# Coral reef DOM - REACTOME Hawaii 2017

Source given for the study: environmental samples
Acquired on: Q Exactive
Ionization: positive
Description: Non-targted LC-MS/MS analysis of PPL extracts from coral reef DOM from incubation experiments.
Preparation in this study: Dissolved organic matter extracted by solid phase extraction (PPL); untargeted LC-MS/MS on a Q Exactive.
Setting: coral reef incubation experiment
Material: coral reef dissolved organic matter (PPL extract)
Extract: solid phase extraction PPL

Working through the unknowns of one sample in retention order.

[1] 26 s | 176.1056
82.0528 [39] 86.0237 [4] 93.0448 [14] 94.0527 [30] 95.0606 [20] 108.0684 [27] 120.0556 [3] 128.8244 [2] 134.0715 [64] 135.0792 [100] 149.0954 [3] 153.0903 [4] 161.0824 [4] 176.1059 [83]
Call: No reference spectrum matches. No formula scored well.

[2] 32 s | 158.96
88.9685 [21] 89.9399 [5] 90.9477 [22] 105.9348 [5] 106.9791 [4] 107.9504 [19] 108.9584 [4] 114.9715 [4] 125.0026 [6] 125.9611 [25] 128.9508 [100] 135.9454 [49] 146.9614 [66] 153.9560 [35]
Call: Reads as inorganic or metal-containing ion.

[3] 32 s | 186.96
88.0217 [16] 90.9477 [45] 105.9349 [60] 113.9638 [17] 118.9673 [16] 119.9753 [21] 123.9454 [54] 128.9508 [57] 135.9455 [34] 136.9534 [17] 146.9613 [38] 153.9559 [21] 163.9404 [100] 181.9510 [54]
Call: Reads as inorganic or metal-containing ion.

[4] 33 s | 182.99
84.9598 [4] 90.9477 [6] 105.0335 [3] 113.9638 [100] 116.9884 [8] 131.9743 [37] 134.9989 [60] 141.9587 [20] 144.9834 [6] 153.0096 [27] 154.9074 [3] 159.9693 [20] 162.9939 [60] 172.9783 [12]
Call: Reads as inorganic or metal-containing ion. This scan alone may not settle the call.

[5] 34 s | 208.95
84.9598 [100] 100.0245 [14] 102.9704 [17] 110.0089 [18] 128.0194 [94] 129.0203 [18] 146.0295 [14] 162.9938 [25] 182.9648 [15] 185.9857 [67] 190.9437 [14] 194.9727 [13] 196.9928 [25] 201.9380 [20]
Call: Reads as inorganic or metal-containing ion. This scan alone may not settle the call.

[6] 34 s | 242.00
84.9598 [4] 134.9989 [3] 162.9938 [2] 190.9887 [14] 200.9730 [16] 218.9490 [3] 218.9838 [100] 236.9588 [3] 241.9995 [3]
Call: Reads as inorganic or metal-containing ion.

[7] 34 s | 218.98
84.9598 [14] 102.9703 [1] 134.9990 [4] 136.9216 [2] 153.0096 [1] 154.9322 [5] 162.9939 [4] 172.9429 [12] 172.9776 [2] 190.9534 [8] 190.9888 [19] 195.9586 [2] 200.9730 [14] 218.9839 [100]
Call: Reads as inorganic or metal-containing ion.

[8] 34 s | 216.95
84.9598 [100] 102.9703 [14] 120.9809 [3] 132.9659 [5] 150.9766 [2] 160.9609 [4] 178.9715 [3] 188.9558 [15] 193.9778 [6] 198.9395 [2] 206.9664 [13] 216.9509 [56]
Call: Reads as inorganic or metal-containing ion.

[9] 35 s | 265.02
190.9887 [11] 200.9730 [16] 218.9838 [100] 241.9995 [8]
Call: Reads as inorganic or metal-containing ion.

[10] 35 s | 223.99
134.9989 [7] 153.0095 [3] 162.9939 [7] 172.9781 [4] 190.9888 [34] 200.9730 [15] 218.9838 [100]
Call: Reads as metal adduct ion.

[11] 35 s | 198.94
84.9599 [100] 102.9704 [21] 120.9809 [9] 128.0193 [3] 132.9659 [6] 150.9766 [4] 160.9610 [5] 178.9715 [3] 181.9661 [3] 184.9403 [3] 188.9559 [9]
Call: Reads as inorganic or metal-containing ion.

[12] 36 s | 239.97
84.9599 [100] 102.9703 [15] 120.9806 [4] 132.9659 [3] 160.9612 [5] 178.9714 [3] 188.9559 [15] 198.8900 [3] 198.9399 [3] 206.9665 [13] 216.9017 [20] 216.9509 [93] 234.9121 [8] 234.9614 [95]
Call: Reads as inorganic or metal-containing ion.

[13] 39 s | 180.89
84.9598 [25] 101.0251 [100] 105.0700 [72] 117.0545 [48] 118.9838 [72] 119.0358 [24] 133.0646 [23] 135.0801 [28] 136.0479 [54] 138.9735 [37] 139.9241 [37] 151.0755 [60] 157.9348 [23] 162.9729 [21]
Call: Reads as inorganic or metal-containing ion. This scan alone may not settle the call.

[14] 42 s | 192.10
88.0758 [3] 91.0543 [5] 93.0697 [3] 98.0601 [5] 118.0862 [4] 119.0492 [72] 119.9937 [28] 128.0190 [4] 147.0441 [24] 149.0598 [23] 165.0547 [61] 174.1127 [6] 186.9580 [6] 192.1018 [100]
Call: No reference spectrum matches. No formula scored well. Small ions: 98.0601 C5H8NO+, 91.0543 C7H7+.

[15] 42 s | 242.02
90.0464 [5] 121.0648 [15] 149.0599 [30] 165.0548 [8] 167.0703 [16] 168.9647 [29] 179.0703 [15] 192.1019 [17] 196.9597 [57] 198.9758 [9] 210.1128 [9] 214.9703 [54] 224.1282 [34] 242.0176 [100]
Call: Reads as inorganic or metal-containing ion. This scan alone may not settle the call.

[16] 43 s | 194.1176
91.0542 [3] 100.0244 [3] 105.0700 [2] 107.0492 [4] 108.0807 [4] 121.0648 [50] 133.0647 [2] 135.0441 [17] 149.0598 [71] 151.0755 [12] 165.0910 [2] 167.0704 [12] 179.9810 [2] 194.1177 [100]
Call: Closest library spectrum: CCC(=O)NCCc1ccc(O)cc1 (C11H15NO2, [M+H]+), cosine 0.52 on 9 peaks; too weak to name it. No formula scored well. Small ions: 121.0648 C8H9O+, 108.0807 C7H10N+, 107.0492 C7H7O+.

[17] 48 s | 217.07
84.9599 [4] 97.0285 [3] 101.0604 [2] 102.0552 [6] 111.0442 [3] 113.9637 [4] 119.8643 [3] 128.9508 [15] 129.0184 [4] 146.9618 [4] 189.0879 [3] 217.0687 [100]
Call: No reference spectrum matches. No formula scored well. Small ions: 111.0442 C6H7O2+, 101.0604 C5H9O2+, 97.0285 C5H5O2+.

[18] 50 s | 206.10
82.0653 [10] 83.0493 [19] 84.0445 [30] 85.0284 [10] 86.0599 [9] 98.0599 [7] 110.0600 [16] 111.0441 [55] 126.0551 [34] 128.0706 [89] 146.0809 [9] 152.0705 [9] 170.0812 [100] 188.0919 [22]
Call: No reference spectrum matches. No formula scored well. Small ions: 82.0653 C5H8N+.

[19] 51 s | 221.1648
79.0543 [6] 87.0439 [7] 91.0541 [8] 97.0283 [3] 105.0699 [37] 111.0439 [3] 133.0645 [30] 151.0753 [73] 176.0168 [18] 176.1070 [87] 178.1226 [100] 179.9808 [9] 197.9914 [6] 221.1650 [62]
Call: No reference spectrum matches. No formula scored well. Small ions: 105.0699 C8H9+, 91.0541 C7H7+, 79.0543 C6H7+.

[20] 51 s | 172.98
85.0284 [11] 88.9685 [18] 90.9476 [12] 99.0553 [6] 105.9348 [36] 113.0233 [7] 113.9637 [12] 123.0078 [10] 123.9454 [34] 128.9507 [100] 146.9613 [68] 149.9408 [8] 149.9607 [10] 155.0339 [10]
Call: Reads as inorganic or metal-containing ion.

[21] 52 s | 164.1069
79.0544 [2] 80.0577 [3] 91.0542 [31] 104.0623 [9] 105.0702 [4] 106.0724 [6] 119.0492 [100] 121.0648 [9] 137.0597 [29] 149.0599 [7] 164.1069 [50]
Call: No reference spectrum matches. No formula scored well. Small ions: 121.0648 C8H9O+, 91.0542 C7H7+.

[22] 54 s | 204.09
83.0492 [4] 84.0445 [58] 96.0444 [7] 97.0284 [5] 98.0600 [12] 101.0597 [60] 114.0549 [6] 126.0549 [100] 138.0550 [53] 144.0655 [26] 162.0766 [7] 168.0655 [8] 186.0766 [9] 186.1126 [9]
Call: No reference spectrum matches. No formula scored well. Small ions: 138.0550 C7H8NO2+, 98.0600 C5H8NO+, 96.0444 C5H6NO+, 84.0445 C4H6NO+.

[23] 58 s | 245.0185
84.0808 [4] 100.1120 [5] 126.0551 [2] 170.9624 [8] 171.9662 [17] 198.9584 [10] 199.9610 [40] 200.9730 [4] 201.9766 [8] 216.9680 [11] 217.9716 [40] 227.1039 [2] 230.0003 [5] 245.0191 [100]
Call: Reads as inorganic or metal-containing ion.

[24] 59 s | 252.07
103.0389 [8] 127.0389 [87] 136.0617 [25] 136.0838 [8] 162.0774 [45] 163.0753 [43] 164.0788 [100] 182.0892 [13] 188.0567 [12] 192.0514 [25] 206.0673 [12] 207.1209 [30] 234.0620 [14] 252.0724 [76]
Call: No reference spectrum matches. No formula scored well. Small ions: 103.0389 C4H7O3+.

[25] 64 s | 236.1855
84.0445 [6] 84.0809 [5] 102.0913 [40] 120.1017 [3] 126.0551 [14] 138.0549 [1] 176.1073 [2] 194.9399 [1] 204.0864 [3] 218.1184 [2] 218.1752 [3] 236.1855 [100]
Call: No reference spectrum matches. No formula scored well. Small ions: 120.1017 C5H14NO2+, 102.0913 C5H12NO+.

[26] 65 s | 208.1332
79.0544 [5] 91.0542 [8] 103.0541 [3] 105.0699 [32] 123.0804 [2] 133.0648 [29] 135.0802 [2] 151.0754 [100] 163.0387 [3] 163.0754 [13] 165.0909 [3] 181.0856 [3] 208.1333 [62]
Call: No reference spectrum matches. No formula scored well. Small ions: 105.0699 C8H9+, 91.0542 C7H7+.

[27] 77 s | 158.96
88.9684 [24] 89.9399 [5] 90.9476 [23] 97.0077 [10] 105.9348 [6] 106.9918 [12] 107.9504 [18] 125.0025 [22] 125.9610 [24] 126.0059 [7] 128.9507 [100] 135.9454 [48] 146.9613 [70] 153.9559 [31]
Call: Reads as inorganic or metal-containing ion.

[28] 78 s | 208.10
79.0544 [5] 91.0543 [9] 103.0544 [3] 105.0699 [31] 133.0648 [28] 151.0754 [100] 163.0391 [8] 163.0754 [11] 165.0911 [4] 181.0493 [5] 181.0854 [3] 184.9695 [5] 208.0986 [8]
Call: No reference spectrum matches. No formula scored well.

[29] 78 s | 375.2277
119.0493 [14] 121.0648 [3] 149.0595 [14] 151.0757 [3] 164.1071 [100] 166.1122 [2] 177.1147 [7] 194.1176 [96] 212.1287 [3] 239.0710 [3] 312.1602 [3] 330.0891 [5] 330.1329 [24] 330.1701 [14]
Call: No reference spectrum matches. No formula scored well. Small ions: 164.1071 C10H14NO+.
